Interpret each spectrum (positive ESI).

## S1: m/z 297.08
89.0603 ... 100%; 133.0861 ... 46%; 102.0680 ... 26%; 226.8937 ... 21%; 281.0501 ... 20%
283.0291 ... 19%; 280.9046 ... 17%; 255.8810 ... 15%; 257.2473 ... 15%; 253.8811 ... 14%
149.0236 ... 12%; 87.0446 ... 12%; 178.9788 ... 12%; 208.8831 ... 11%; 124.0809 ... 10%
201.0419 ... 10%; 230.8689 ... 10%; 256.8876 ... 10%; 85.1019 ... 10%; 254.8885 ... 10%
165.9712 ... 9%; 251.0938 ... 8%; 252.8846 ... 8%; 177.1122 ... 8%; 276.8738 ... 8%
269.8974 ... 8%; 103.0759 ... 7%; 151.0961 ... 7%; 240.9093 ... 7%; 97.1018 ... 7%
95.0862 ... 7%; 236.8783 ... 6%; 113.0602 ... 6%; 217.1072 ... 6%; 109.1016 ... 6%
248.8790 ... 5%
By mass alone: 133.0861 C6H13O3+, 113.0602 C6H9O2+, 109.1016 C8H13+, 103.0759 C5H11O2+, 97.1018 C7H13+, 95.0862 C7H11+, 89.0603 C4H9O2+, 87.0446 C4H7O2+, 85.1019 C6H13+. No formula scored well. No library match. Retention time: 4.6 min.

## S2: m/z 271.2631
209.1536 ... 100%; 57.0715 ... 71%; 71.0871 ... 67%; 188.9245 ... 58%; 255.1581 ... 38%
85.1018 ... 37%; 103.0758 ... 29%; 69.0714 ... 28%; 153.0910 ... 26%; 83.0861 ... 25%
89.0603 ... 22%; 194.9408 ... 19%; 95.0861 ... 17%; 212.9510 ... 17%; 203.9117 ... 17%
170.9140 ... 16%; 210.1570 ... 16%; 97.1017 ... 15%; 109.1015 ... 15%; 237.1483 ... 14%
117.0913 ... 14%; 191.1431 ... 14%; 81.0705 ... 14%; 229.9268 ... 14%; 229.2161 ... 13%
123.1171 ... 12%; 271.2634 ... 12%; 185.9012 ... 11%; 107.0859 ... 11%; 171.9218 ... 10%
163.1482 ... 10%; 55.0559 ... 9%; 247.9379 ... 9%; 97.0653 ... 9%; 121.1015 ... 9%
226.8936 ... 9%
By mass alone: 117.0913 C6H13O2+, 103.0758 C5H11O2+, 97.1017 C7H13+, 89.0603 C4H9O2+, 85.1018 C6H13+, 83.0861 C6H11+. No formula scored well. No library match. Retention time: 4.5 min.

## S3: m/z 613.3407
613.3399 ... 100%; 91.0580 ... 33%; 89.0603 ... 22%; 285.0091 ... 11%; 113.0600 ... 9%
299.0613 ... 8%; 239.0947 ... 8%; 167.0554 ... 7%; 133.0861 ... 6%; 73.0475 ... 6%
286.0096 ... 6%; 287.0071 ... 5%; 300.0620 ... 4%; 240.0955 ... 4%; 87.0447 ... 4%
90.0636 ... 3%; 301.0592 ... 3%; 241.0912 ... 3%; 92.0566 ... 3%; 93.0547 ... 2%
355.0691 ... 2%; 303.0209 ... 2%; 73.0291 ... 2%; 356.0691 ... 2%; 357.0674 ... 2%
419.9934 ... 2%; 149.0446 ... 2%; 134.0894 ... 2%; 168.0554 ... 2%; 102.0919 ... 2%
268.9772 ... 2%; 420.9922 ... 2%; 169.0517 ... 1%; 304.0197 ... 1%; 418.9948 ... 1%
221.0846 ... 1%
By mass alone: 133.0861 C6H13O3+, 113.0600 C6H9O2+, 93.0547 C3H9O3+, 89.0603 C4H9O2+, 87.0447 C4H7O2+, 73.0291 C3H5O2+. No formula scored well. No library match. Retention time: 4.5 min.

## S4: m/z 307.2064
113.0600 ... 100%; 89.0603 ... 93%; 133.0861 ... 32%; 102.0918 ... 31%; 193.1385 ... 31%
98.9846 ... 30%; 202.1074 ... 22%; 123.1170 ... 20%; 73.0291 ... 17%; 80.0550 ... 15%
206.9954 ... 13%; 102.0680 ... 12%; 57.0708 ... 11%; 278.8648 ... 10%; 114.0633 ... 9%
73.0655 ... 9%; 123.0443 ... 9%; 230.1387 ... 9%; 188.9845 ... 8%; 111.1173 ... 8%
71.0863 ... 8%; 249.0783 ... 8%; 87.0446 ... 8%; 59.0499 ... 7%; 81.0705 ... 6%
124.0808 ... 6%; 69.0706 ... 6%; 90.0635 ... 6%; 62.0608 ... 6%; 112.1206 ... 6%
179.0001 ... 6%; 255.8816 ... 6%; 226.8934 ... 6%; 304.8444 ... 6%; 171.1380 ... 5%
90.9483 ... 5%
By mass alone: 133.0861 C6H13O3+, 123.1170 C9H15+, 111.1173 C8H15+, 102.0918 C5H12NO+, 89.0603 C4H9O2+, 87.0446 C4H7O2+, 81.0705 C6H9+, 73.0655 C4H9O+, 73.0291 C3H5O2+, 71.0863 C5H11+, 69.0706 C5H9+, 62.0608 C2H8NO+, 59.0499 C3H7O+. No formula scored well. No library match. Retention time: 4.6 min.

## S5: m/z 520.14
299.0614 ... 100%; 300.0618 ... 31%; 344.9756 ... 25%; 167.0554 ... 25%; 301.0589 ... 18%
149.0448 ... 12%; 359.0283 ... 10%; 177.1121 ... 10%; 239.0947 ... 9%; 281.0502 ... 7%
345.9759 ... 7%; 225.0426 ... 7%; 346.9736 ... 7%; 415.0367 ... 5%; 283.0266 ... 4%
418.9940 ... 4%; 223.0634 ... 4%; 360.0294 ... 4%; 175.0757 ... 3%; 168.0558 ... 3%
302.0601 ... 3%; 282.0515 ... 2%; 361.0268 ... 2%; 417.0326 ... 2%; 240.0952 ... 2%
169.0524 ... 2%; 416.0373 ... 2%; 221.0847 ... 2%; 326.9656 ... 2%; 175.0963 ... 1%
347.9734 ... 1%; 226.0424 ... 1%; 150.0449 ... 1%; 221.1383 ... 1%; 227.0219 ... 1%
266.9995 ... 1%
Likely siloxane background ion. Confidence 0.95. Retention time: 4.5 min.

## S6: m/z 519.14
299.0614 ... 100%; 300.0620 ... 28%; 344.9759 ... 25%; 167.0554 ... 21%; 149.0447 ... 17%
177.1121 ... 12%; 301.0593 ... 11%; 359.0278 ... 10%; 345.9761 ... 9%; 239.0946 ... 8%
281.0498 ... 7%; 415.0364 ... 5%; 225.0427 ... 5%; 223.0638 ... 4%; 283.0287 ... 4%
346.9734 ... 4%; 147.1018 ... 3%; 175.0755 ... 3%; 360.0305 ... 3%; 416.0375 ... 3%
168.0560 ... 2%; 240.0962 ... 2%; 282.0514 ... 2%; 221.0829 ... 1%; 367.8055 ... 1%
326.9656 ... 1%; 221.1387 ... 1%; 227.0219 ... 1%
Likely siloxane background ion. Confidence 0.95. Retention time: 4.6 min.

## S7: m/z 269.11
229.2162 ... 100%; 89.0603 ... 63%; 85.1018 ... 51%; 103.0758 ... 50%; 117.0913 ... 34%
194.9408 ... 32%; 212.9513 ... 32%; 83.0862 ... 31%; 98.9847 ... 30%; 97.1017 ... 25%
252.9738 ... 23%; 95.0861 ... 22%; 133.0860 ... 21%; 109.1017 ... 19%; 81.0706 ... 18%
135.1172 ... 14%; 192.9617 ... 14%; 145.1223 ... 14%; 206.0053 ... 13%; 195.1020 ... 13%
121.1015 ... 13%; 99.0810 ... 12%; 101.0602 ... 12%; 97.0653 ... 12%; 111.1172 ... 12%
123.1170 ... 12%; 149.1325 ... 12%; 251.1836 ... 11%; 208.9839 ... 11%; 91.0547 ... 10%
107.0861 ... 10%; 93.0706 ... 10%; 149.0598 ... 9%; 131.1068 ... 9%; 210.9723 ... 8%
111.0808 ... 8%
By mass alone: 117.0913 C6H13O2+, 111.0808 C7H11O+, 103.0758 C5H11O2+, 101.0602 C5H9O2+, 99.0810 C6H11O+, 97.0653 C6H9O+, 91.0547 C7H7+, 89.0603 C4H9O2+, 85.1018 C6H13+, 83.0862 C6H11+, 81.0706 C6H9+. No formula scored well. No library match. Retention time: 4.5 min.

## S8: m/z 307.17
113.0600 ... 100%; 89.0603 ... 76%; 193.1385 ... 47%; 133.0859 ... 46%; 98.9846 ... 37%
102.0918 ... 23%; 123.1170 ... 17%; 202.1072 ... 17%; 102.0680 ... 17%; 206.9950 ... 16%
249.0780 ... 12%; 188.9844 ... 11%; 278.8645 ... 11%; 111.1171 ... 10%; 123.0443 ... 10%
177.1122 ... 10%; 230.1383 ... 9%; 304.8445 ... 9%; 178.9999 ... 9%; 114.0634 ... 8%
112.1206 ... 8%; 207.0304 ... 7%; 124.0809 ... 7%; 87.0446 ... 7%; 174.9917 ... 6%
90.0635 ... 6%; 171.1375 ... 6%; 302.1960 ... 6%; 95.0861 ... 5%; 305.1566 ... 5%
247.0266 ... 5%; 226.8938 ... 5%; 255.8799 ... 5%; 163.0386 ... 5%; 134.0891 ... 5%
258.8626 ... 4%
By mass alone: 123.1170 C9H15+, 123.0443 C7H7O2+, 113.0600 C6H9O2+, 111.1171 C8H15+, 102.0918 C5H12NO+, 95.0861 C7H11+, 89.0603 C4H9O2+, 87.0446 C4H7O2+. No formula scored well. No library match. Retention time: 4.6 min.

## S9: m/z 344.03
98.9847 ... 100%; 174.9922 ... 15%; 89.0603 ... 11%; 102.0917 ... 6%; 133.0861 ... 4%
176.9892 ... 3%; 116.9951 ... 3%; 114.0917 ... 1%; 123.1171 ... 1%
By mass alone: 102.0917 C5H12NO+, 89.0603 C4H9O2+. No formula scored well. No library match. Retention time: 4.6 min.

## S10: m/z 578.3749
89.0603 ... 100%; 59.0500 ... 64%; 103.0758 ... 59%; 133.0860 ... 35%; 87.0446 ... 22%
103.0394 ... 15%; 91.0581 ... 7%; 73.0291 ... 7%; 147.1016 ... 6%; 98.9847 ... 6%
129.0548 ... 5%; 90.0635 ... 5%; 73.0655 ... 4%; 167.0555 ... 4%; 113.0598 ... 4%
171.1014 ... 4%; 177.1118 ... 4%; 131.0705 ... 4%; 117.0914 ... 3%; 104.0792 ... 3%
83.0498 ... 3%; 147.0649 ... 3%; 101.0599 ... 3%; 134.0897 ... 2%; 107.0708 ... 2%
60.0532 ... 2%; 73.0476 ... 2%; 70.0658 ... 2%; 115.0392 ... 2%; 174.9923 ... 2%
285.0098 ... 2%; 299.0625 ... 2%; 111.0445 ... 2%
By mass alone: 103.0758 C5H11O2+, 103.0394 C4H7O3+, 89.0603 C4H9O2+, 87.0446 C4H7O2+, 73.0291 C3H5O2+, 59.0500 C3H7O+. No formula scored well. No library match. Retention time: 4.5 min.

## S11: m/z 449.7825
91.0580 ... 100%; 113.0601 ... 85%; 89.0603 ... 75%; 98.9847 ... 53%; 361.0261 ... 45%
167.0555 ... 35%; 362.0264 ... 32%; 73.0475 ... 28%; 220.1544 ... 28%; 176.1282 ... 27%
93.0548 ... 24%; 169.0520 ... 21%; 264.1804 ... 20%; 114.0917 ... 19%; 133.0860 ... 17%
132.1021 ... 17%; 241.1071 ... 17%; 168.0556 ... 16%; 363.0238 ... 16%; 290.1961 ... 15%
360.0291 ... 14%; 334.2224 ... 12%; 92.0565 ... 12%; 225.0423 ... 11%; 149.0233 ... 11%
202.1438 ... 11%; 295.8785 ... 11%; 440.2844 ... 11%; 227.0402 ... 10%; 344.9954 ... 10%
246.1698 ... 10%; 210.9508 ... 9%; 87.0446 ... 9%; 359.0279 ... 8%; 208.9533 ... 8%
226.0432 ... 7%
By mass alone: 132.1021 C6H14NO2+, 114.0917 C6H12NO+, 113.0601 C6H9O2+, 93.0548 C3H9O3+, 89.0603 C4H9O2+, 87.0446 C4H7O2+. No formula scored well. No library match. Retention time: 4.6 min.

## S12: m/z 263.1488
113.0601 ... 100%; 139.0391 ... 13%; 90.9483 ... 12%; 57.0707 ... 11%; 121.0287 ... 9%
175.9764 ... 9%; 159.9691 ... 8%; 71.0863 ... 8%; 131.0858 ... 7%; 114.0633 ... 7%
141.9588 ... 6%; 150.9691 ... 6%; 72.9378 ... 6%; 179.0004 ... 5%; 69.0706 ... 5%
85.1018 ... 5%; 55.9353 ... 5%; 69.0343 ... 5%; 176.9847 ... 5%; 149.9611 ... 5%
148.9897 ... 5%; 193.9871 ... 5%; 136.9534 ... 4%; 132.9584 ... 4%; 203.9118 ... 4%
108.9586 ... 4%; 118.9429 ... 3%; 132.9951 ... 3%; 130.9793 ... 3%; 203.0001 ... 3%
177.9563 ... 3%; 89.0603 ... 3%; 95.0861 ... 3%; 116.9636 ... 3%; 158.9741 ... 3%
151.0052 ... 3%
By mass alone: 113.0601 C6H9O2+, 85.1018 C6H13+, 71.0863 C5H11+, 69.0706 C5H9+, 69.0343 C4H5O+, 57.0707 C4H9+. No formula scored well. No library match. Retention time: 4.6 min.

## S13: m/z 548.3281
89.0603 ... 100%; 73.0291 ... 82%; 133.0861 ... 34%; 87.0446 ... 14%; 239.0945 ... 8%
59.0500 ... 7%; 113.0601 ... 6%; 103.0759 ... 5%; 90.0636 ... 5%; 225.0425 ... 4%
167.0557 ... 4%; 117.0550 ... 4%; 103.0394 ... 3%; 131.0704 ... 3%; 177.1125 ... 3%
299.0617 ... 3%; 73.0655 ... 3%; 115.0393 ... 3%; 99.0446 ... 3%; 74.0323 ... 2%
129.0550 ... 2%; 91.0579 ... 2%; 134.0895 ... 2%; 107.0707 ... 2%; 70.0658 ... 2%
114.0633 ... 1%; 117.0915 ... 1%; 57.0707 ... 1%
By mass alone: 113.0601 C6H9O2+, 103.0759 C5H11O2+, 89.0603 C4H9O2+, 87.0446 C4H7O2+, 73.0291 C3H5O2+. No formula scored well. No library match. Retention time: 4.6 min.

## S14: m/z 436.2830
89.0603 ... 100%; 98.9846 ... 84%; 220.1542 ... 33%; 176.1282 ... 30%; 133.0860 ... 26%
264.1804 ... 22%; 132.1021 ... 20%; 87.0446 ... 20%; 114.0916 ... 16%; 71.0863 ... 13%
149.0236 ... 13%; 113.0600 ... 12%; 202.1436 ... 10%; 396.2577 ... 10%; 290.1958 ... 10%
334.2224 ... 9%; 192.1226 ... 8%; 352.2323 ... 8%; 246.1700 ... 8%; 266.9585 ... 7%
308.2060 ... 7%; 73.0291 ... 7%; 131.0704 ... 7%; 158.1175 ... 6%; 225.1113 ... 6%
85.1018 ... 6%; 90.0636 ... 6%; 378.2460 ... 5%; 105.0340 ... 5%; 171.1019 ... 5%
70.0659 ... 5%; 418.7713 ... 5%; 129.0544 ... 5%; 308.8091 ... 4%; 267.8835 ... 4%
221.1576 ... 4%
By mass alone: 132.1021 C6H14NO2+, 114.0916 C6H12NO+, 113.0600 C6H9O2+, 89.0603 C4H9O2+, 87.0446 C4H7O2+, 85.1018 C6H13+, 73.0291 C3H5O2+, 71.0863 C5H11+, 70.0659 C4H8N+. No formula scored well. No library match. Retention time: 4.6 min.

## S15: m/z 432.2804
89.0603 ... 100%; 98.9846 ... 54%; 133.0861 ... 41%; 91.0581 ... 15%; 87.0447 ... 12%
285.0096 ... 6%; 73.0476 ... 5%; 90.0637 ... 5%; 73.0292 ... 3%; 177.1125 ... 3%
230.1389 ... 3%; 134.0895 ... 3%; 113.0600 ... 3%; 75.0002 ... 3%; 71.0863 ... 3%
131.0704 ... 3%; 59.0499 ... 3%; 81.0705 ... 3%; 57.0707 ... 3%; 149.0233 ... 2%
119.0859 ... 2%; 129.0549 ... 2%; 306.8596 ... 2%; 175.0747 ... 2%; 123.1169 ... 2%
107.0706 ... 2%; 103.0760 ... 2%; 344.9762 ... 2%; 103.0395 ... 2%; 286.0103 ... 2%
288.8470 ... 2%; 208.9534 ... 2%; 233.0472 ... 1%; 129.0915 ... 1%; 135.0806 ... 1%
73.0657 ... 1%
By mass alone: 133.0861 C6H13O3+, 89.0603 C4H9O2+, 87.0447 C4H7O2+. No formula scored well. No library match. Retention time: 4.5 min.

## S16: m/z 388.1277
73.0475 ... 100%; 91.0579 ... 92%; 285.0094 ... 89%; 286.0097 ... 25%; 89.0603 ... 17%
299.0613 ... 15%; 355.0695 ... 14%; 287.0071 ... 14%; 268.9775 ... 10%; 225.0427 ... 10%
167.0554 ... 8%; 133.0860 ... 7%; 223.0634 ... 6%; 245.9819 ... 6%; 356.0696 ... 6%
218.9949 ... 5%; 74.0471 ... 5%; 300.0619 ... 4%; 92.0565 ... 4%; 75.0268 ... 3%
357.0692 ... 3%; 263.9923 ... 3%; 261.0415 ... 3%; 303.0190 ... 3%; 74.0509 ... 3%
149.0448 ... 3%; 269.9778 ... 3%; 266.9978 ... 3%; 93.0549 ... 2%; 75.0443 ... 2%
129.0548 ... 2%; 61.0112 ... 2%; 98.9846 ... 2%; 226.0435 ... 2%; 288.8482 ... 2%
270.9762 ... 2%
Likely siloxane background ion. Confidence 0.95. Retention time: 4.6 min.

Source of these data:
Source: Theonella swinhoei
MS platform: Q Exactive
Preparation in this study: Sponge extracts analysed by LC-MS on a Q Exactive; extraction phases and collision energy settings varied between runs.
Project: Theonella swinhoei (white chemotype)
Repository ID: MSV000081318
